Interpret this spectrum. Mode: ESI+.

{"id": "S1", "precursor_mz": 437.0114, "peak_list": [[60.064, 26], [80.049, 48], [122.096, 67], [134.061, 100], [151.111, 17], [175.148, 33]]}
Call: Fragments with one fitting formula: 122.096 C8H12N+, 80.049 C5H6N+.
